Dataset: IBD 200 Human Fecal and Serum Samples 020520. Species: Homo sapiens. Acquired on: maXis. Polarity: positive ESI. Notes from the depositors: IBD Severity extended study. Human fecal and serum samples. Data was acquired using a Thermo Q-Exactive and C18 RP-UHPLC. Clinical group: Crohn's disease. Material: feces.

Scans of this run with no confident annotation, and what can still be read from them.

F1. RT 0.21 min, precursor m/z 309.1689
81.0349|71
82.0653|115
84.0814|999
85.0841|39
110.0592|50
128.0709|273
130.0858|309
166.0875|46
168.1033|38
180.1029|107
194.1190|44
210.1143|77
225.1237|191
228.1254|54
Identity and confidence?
[M+H]+ of C12H24N2O7; best candidate, uncertain: fructosyl-lysine, NC(CCCCNCC(=O)C(O)C(O)C(O)CO)C(=O)O. Likely class: Carboxylic acids and derivatives.
Peak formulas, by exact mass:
228.1254 C11H18NO4+ (CH7NO3 lost)
225.1237 C11H17N2O3+ (CH8O4 lost)
210.1143 C11H16NO3+ (CH9NO4 lost)
194.1190 C11H16NO2+
180.1029 C10H14NO2+
166.0875 C9H12NO2+
130.0858 C6H12NO2+
128.0709 C6H10NO2+
110.0592 C6H8NO+
84.0814 C5H10N+
82.0653 C5H8N+
81.0349 C5H5O+
Possible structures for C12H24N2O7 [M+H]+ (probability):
fructosyl-lysine, NC(CCCCNCC(=O)C(O)C(O)C(O)CO)C(=O)O, p=0.67
not listed, p=0.33

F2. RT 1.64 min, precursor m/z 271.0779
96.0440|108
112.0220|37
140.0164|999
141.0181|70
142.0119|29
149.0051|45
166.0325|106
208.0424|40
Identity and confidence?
Likely 3-(Cystein-S-yl)paracetamol, CC(=O)Nc1ccc(O)c(SCC(N)C(=O)O)c1 (C11H14N2O4S, [M+H]+). Likely class: Carboxylic acids and derivatives.
Peak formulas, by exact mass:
208.0424 C10H10NO2S+ (CH5NO2 lost)
166.0325 C8H8NOS+
149.0051 C8H5OS+
140.0164 C6H6NOS+
96.0440 C5H6NO+
Possible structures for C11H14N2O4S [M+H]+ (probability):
3-(Cystein-S-yl)paracetamol, CC(=O)Nc1ccc(O)c(SCC(N)C(=O)O)c1, p=0.75
not listed, p=0.25

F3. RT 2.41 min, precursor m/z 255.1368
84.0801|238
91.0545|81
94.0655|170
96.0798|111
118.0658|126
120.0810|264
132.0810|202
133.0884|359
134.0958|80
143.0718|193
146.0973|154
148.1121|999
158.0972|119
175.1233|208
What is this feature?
Ion formula probably C12H19N2O4+. A better scan would help confirm this.
Peak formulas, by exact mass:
175.1233 C11H15N2+ (CH4O4 lost)
158.0972 C11H12N+ (CH7NO4 lost)
148.1121 C10H14N+
146.0973 C10H12N+
143.0718 C7H11O3+
134.0958 C9H12N+
132.0810 C9H10N+
120.0810 C8H10N+
118.0658 C8H8N+
96.0798 C6H10N+
94.0655 C6H8N+
91.0545 C7H7+
84.0801 C5H10N+
Possible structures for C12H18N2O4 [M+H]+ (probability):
pyrraline, NC(CCCCn1c(C=O)ccc1CO)C(=O)O, p=0.28
not listed, p=0.72

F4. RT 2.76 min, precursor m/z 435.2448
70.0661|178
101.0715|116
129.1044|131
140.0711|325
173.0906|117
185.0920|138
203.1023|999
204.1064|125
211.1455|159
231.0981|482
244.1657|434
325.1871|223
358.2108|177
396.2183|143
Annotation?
Probably not a sample metabolite as such: magnesium adduct ion, MgC15H38N3O8Na+.

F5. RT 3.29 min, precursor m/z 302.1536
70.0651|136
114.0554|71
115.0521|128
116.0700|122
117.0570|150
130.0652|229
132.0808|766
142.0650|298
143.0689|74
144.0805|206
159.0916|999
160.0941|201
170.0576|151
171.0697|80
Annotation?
Likely trp-pro, NC(Cc1c[nH]c2ccccc12)C(=O)N1CCCC1C(=O)O or a close isomer (C16H19N3O3, [M+H]+). Likely class: Carboxylic acids and derivatives.
Peak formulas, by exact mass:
170.0576 C6H8N3O3+
159.0916 C10H11N2+
144.0805 C10H10N+
142.0650 C10H8N+
132.0808 C9H10N+
130.0652 C9H8N+
116.0700 C5H10NO2+
114.0554 C5H8NO2+
70.0651 C4H8N+
Possible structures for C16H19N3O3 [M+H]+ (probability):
trp-pro, NC(Cc1c[nH]c2ccccc12)C(=O)N1CCCC1C(=O)O, p=0.83
not listed, p=0.17

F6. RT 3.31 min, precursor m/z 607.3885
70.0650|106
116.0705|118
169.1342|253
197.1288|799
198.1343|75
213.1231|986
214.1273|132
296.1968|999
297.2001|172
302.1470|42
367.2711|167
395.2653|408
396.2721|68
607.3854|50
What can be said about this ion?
[M+H]+ of C30H50N6O7; a weak lead is CC(C)C(NC(=O)C1CCCN1)C(=O)NC(C(=O)NC(C(=O)N1CCCC1C(=O)N1CCCC1C(=O)O)C(C)C)C(C)C or something close to it. Likely class: Polypeptides.
Peak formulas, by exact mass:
607.3854 C30H51N6O7+ (precursor)
296.1968 C15H26N3O3+
213.1231 C10H17N2O3+
197.1288 C10H17N2O2+
169.1342 C9H17N2O+
116.0705 C5H10NO2+
70.0650 C4H8N+
Possible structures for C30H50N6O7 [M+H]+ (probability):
CC(C)C(NC(=O)C1CCCN1)C(=O)NC(C(=O)NC(C(=O)N1CCCC1C(=O)N1CCCC1C(=O)O)C(C)C)C(C)C, p=0.64
CC(C)C(N)C(=O)N1CCCC1C(=O)NC(C(=O)NC(C(=O)N1CCCC1C(=O)N1CCCC1C(=O)O)C(C)C)C(C)C (in silico), p=0.04
not listed, p=0.32

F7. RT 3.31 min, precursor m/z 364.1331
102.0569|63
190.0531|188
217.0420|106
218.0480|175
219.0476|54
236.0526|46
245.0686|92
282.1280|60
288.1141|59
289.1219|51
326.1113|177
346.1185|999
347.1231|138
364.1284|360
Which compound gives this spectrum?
Ion formula probably C20H18N3O4+.
Peak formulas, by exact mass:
364.1284 C20H18N3O4+ (precursor)
346.1185 C20H16N3O3+ (H2O lost)
326.1113 C17H16N3O4+ (C3H2 lost)
288.1141 C18H14N3O+ (C2H4O3 lost)

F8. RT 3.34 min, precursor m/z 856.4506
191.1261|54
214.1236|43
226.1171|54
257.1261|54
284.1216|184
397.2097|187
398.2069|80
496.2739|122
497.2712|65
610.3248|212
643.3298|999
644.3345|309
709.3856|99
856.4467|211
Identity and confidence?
Ion formula probably C37H62N9O14+. A better scan would help confirm this.

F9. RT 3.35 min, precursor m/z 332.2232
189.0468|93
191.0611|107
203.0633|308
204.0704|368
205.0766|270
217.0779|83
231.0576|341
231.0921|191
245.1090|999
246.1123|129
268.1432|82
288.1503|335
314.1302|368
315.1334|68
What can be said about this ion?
Reads as metal adduct ion.

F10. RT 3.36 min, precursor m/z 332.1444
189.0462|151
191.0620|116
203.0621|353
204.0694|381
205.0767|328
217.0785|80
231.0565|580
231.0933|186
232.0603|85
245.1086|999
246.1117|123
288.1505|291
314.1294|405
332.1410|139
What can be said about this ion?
Ion C17H19FN3O3+, likely [M+H]+ of C17H18FN3O3; structure open.
Peak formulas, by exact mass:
332.1410 C17H19FN3O3+ (precursor)
314.1294 C17H17FN3O2+ (H2O lost)
288.1505 C16H19FN3O+ (CO2 lost)
231.0565 C12H8FN2O2+
217.0785 C12H10FN2O+
191.0620 C10H8FN2O+
189.0462 C10H6FN2O+

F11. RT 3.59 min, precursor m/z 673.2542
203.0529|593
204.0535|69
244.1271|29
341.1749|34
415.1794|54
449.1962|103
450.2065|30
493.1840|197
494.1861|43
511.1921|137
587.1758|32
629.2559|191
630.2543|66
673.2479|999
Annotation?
[M+Na]+ of C32H42O14; a weak lead is CC1(C)OC2CC(=O)OCC23C1CC(=O)C1(C)C3CCC(C)(C(OC2OC(CO)C(O)C(O)C2O)c2ccoc2)C12OC2C(=O)O or something close to it. Likely class: Prenol lipids.
Peak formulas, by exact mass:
673.2479 C32H42NaO14+ (precursor)
629.2559 C31H42NaO12+ (CO2 lost)
511.1921 C26H32NaO9+
493.1840 C26H30NaO8+
Possible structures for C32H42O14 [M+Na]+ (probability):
CC1(C)OC2CC(=O)OCC23C1CC(=O)C1(C)C3CCC(C)(C(OC2OC(CO)C(O)C(O)C2O)c2ccoc2)C12OC2C(=O)O, p=0.55
Ichangin 4-glucoside, CC(C)(O)C1CC(=O)C2(C)C(CCC3(C)C(c4ccoc4)OC(=O)C4OC432)C12COC(=O)CC2OC1OC(CO)C(O)C(O)C1O, p=0.05
not listed, p=0.40

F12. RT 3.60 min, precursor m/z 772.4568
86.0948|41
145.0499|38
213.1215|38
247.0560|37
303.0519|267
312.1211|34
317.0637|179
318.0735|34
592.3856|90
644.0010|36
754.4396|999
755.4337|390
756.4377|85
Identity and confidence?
Ion C39H66NO14+, likely [M+H]+ of C39H65NO14; structure open.
Peak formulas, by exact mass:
754.4396 C39H64NO13+ (H2O lost)
592.3856 C33H54NO8+
317.0637 C16H13O7+
86.0948 C5H12N+

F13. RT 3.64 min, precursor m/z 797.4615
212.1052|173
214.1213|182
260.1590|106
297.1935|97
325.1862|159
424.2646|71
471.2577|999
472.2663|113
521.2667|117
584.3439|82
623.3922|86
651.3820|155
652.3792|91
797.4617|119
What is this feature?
Ion formula probably C35H61N10O11+.
Peak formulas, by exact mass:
214.1213 C14H16NO+

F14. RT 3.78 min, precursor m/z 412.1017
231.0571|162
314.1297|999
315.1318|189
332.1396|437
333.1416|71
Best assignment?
[M+H]+ of C17H18FN3O6S; best candidate, uncertain: sulfociprofloxacin, O=C(O)c1cn(C2CC2)c2cc(N3CCN(S(=O)(=O)O)CC3)c(F)cc2c1=O. A better scan would help confirm this.
Peak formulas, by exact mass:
332.1396 C17H19FN3O3+ (SO3 lost)
314.1297 C17H17FN3O2+ (H2O4S lost)
Possible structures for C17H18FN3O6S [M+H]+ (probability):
sulfociprofloxacin, O=C(O)c1cn(C2CC2)c2cc(N3CCN(S(=O)(=O)O)CC3)c(F)cc2c1=O, p=0.54
not listed, p=0.46

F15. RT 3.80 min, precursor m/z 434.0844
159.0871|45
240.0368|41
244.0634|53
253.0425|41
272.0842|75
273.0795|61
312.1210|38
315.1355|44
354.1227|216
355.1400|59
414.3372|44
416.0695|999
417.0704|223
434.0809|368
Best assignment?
Ion formula probably C17H18FN3NaO6S+. This ion alone may not settle the call.
Peak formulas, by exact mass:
434.0809 C17H18FN3NaO6S+ (precursor)
416.0695 C17H16FN3NaO5S+ (H2O lost)
354.1227 C17H18FN3NaO3+ (SO3 lost)

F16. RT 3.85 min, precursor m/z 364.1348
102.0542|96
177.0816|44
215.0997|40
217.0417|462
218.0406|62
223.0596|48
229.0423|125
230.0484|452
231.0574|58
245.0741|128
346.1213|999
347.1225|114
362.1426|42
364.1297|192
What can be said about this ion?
Ion formula probably C17H19FN3O5+.
Peak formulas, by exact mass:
364.1297 C17H19FN3O5+ (precursor)
346.1213 C17H17FN3O4+ (H2O lost)
245.0741 C13H10FN2O2+
229.0423 C12H6FN2O2+
223.0596 C11H11O5+
215.0997 C13H12FN2+
177.0816 C10H10FN2+
102.0542 C4H8NO2+

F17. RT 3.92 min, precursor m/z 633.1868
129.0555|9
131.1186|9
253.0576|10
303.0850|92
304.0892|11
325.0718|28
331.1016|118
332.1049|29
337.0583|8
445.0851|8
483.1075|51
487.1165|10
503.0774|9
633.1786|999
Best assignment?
Likely Neohesperidin, COc1ccc(C2CC(=O)c3c(O)cc(OC4OC(CO)C(O)C(O)C4OC4OC(C)C(O)C(O)C4O)cc3O2)cc1O or a close isomer (C28H34O15, [M+Na]+). Likely class: Flavonoids.
Peak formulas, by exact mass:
633.1786 C28H34NaO15+ (precursor)
503.0774 C21H20NaO13+
487.1165 C22H24NaO11+
253.0576 C8H13O9+
129.0555 C6H9O3+
Possible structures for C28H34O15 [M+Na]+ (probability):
Neohesperidin, COc1ccc(C2CC(=O)c3c(O)cc(OC4OC(CO)C(O)C(O)C4OC4OC(C)C(O)C(O)C4O)cc3O2)cc1O, p=0.09
Hesperidin, COc1ccc(C2CC(=O)c3c(O)cc(OC4OC(COC5OC(C)C(O)C(O)C5O)C(O)C(O)C4O)cc3O2)cc1O, p=0.06
COc1cc(C2CC(=O)c3c(O)cc(OC4OC(CO)C(O)C(O)C4OC4OC(C)C(O)C(O)C4O)cc3O2)ccc1O, p=0.06
COc1ccc(C=CC(=O)c2c(O)cc(OC3OC(CO)C(O)C(O)C3OC3OC(C)C(O)C(O)C3O)cc2O)cc1O, p=0.06
Clematin, COc1cc(C2CC(=O)c3c(O)cc(OC4OC(COC5OC(C)C(O)C(O)C5O)C(O)C(O)C4O)cc3O2)ccc1O, p=0.04
not listed, p=0.69

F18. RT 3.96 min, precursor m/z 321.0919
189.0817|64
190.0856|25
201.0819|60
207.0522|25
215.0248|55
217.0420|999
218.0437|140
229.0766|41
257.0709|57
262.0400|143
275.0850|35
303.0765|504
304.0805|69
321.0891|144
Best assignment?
Reads as metal adduct ion.

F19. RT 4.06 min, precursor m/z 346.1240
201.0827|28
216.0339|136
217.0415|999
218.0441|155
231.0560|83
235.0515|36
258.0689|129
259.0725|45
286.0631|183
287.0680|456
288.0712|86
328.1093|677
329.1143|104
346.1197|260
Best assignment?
Likely 3-oxociprofloxacin, O=C1CN(c2cc3c(cc2F)c(=O)c(C(=O)O)cn3C2CC2)CCN1 (C17H16FN3O4, [M+H]+). Likely class: Quinolines and derivatives.
Peak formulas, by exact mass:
346.1197 C17H17FN3O4+ (precursor)
328.1093 C17H15FN3O3+ (H2O lost)
287.0680 C16H12FO4+ (CH5N3 lost)
286.0631 C14H9FN3O3+ (C3H8O lost)
Possible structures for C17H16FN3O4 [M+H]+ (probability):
3-oxociprofloxacin, O=C1CN(c2cc3c(cc2F)c(=O)c(C(=O)O)cn3C2CC2)CCN1, p=0.71
not listed, p=0.29

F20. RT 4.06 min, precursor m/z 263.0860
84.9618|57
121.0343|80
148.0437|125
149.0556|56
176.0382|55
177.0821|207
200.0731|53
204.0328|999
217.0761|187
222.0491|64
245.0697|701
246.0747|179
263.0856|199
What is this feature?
Ion C13H12FN2O3+, likely [M+H]+ of C13H11FN2O3; structure open. Likely class: Quinolines and derivatives.
Peak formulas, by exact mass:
263.0856 C13H12FN2O3+ (precursor)
245.0697 C13H10FN2O2+ (H2O lost)
217.0761 C12H10FN2O+ (CH2O2 lost)
177.0821 C10H10FN2+ (C3H2O3 lost)
Possible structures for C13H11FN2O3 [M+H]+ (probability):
Nc1cc2c(cc1F)c(=O)c(C(=O)O)cn2C1CC1, p=0.41
Nc1c(F)ccc2c1c(=O)c(C(=O)O)cn2C1CC1, p=0.03
not listed, p=0.56

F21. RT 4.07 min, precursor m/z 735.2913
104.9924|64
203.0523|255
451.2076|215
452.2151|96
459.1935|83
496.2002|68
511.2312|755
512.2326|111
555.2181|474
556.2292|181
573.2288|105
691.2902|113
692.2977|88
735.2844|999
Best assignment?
[M+Na]+ of C34H48O16; a weak lead is Nomilinic acid glycoside, CC(=O)OC(CC(=O)O)C1(C)C(C(C)(C)O)CC(=O)C2(C)C1CCC(C)(C(OC1OC(CO)C(O)C(O)C1O)c1ccoc1)C21OC1C(=O)O or something close to it.
Peak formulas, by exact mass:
735.2844 C34H48NaO16+ (precursor)
691.2902 C33H48NaO14+ (CO2 lost)
573.2288 C28H38NaO11+
555.2181 C28H36NaO10+
459.1935 C23H32NaO8+
203.0523 C6H12NaO6+
Possible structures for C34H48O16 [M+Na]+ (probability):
Nomilinic acid glycoside, CC(=O)OC(CC(=O)O)C1(C)C(C(C)(C)O)CC(=O)C2(C)C1CCC(C)(C(OC1OC(CO)C(O)C(O)C1O)c1ccoc1)C21OC1C(=O)O, p=0.15
not listed, p=0.85

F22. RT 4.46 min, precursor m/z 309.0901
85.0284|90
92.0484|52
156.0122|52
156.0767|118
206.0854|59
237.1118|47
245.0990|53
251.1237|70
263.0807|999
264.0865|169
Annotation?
Ion formula probably C17H13N2O4+.
Peak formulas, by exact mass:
263.0807 C16H11N2O2+ (CH2O2 lost)
92.0484 C6H6N+
85.0284 C4H5O2+
Possible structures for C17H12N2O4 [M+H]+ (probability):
Flazin, O=C(O)c1cc2c([nH]c3ccccc32)c(-c2ccc(CO)o2)n1, p=0.40
not listed, p=0.60

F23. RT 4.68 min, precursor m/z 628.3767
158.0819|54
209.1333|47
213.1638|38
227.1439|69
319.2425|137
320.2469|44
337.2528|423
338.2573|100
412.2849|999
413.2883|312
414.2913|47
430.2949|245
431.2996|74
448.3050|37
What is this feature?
Ion C32H54NO11+, likely [M+H]+ of C32H53NO11; structure open. A better scan would help confirm this.
Peak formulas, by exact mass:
430.2949 C26H40NO4+
337.2528 C24H33O+
319.2425 C24H31+
227.1439 C16H19O+
209.1333 C16H17+
158.0819 C7H12NO3+
Possible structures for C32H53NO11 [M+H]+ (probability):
CC(CCC(=O)NCC(=O)O)C1CCC2C3C(O)CC4CC(OC5OC(CO)C(O)C(O)C5O)CCC4(C)C3CC(O)C12C (in silico), p=0.13
not listed, p=0.87

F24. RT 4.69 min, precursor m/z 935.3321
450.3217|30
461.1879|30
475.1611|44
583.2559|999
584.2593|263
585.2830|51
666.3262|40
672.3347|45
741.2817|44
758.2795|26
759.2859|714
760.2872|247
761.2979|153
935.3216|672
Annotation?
Ion formula probably C45H51N4O18+.

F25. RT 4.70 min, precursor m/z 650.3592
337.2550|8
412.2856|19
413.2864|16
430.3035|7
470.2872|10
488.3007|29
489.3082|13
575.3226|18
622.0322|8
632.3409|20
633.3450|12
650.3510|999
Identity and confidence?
Ion formula probably C32H53NNaO11+. This ion alone may not settle the call.
Peak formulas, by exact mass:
650.3510 C32H53NNaO11+ (precursor)
632.3409 C32H51NNaO10+ (H2O lost)
470.2872 C26H41NNaO5+

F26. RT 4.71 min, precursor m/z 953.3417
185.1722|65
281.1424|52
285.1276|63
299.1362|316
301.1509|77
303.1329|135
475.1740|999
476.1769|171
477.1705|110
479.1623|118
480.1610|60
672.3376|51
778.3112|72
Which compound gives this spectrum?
Ion C45H53N4O19+, likely [M+H]+ of C45H52N4O19; structure open.

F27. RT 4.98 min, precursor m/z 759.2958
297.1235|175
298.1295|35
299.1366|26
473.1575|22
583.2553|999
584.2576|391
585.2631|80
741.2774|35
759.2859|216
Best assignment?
Ion C39H43N4O12+, likely [M+H]+ of C39H42N4O12; structure open. A better scan would help confirm this.
Peak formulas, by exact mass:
759.2859 C39H43N4O12+ (precursor)
583.2553 C33H35N4O6+
297.1235 C17H17N2O3+

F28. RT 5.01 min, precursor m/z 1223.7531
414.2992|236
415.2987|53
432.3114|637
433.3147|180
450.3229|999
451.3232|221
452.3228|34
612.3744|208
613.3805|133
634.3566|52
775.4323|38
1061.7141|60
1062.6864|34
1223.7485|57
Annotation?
Ion formula probably C64H107N2O20+. This ion alone may not settle the call.
Peak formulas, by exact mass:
1223.7485 C64H107N2O20+ (precursor)
450.3229 C26H44NO5+
432.3114 C26H42NO4+
414.2992 C26H40NO3+

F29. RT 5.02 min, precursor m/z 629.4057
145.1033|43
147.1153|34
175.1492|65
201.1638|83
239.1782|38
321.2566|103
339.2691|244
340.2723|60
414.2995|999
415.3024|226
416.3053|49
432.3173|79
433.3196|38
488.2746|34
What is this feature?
Ion C32H57N2O10+, likely [M+NH4]+ of C32H53NO10; structure open. Likely class: Steroids and steroid derivatives.
Peak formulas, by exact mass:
339.2691 C24H35O+
201.1638 C15H21+
175.1492 C13H19+
Possible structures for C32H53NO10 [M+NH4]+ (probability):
CC(CCC(=O)NCC(=O)O)C1CCC2C3C(O)CC4CC(OC5OC(CO)C(O)C(O)C5O)CCC4(C)C3CCC12C (in silico), p=0.08
CC(CCC(=O)NCC(=O)O)C1CCC2C3CCC4CC(OC5OC(CO)C(O)C(O)C5O)CCC4(C)C3CC(O)C12C, p=0.03
CC(CCC(=O)NCC(=O)O)C1CCC2C3C(OC4OC(CO)C(O)C(O)C4O)CC4CC(O)CCC4(C)C3CCC12C (in silico), p=0.03
not listed, p=0.86
